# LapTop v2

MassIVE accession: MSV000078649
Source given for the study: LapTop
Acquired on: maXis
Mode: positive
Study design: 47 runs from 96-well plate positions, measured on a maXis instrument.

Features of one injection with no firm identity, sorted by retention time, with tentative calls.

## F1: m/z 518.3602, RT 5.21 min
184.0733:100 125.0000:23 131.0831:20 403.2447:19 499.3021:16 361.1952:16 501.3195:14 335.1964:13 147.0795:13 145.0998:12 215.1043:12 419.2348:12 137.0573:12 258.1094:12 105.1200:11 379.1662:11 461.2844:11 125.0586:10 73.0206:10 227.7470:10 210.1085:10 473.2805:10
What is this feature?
A weak lead: LPC 19:1, C27H54NO7P, [M+H-H2O]+.

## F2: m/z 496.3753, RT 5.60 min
184.0737:100[C5H15NO4P+] 124.9994:27[C2H6O4P+] 104.1072:14[C5H14NO+] 166.0630:8[C5H13NO3P+] 185.0760:7 98.9841:5[H4O4P+] 478.3287:4 126.0047:4 313.2748:3 258.1113:3
Best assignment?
Best ion formula, uncertain: C25H55NO6P+. Class: Glycerophospholipids.

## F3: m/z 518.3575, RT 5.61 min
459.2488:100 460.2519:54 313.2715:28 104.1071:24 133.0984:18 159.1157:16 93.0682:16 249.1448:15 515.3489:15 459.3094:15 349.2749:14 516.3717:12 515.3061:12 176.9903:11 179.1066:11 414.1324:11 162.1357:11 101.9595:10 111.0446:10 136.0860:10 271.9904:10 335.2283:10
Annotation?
Best ion formula, uncertain: C25H54NNaO6P+. This ion alone may not settle the call.
